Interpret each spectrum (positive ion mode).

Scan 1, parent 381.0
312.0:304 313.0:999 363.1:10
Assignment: Reads as inorganic or metal-containing ion. This scan alone may not settle the call. Confidence 0.78. Observed at 1722 s. CE 35.

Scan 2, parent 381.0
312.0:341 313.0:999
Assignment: Reads as inorganic or metal-containing ion. This scan alone may not settle the call. Confidence 0.78. Observed at 1737 s. CE 35.

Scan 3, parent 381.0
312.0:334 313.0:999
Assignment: Reads as inorganic or metal-containing ion. This scan alone may not settle the call. Confidence 0.78. Observed at 1741 s. CE 35.

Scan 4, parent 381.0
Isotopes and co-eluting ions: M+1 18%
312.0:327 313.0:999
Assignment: Reads as inorganic or metal-containing ion. This scan alone may not settle the call. Confidence 0.78. Observed at 1747 s. CE 35.

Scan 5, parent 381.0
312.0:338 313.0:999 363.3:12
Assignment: Reads as inorganic or metal-containing ion. This scan alone may not settle the call. Confidence 0.78. Observed at 1750 s. CE 35.

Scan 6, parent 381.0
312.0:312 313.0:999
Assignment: Reads as inorganic or metal-containing ion. This scan alone may not settle the call. Confidence 0.78. Observed at 1753 s. CE 35.

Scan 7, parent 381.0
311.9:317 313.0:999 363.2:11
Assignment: Reads as inorganic or metal-containing ion. This scan alone may not settle the call. Confidence 0.78. Observed at 1755 s. CE 35.

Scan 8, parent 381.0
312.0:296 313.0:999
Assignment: Reads as inorganic or metal-containing ion. This scan alone may not settle the call. Confidence 0.78. Observed at 1778 s. CE 35.

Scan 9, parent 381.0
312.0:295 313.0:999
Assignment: Reads as inorganic or metal-containing ion. This scan alone may not settle the call. Confidence 0.78. Observed at 1781 s. CE 35.

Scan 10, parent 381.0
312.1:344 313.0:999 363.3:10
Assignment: Reads as inorganic or metal-containing ion. This scan alone may not settle the call. Confidence 0.78. Observed at 1783 s. CE 35.

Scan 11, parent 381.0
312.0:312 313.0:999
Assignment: Reads as inorganic or metal-containing ion. This scan alone may not settle the call. Confidence 0.78. Observed at 1786 s. CE 35.

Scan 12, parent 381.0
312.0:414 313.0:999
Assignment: Reads as inorganic or metal-containing ion. This scan alone may not settle the call. Confidence 0.78. Observed at 1788 s. CE 35.

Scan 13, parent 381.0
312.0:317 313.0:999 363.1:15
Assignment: Reads as inorganic or metal-containing ion. This scan alone may not settle the call. Confidence 0.78. Observed at 1790 s. CE 35.

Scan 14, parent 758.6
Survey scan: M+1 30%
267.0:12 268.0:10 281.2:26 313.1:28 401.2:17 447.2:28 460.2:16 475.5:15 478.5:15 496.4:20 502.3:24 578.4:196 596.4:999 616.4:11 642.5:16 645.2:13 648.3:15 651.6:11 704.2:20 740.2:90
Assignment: Ion formula probably C42H81NO8P+. This scan alone may not settle the call. Observed at 1792 s. CE 35.

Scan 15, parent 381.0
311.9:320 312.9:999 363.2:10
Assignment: Reads as inorganic or metal-containing ion. This scan alone may not settle the call. Confidence 0.78. Observed at 1795 s. CE 35.

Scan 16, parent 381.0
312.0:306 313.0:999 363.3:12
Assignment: Reads as inorganic or metal-containing ion. This scan alone may not settle the call. Confidence 0.78. Observed at 1797 s. CE 35.

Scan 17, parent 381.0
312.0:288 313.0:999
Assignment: Reads as inorganic or metal-containing ion. This scan alone may not settle the call. Confidence 0.78. Observed at 1804 s. CE 35.

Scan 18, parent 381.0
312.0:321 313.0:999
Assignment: Reads as inorganic or metal-containing ion. This scan alone may not settle the call. Confidence 0.78. Observed at 1806 s. CE 35.

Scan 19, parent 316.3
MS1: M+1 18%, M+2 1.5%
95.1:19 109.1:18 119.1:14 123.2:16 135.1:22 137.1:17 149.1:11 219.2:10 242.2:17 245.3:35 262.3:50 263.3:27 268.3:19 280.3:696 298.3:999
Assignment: Likely formula C18H37NO3 ([M+H]+, ion C18H38NO3+). This scan alone may not settle the call. Confidence 0.82. Observed at 1820 s. CE 35.

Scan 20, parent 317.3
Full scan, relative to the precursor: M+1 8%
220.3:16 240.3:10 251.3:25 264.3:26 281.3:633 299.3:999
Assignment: Ion formula probably C18H38NO3+. The selected precursor is its M+1 isotope peak. Confidence 0.76. Observed at 1822 s. CE 35.

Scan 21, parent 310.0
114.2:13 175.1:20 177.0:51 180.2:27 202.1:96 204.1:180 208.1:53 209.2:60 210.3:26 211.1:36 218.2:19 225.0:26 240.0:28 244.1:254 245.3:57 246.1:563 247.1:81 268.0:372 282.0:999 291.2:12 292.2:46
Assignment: Reads as inorganic or metal-containing ion. This scan alone may not settle the call. Confidence 0.78. Observed at 1837 s. CE 35.

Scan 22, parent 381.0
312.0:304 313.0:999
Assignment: Reads as inorganic or metal-containing ion. This scan alone may not settle the call. Confidence 0.78. Observed at 1839 s. CE 35.

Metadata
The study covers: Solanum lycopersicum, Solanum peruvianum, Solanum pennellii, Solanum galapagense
Instrument: LTQ-FT (Thermo Fisher Scientific)
Sample: tissue: fruit; organism: Solanum pimpinellifolium; cultivar: LA1589
Project: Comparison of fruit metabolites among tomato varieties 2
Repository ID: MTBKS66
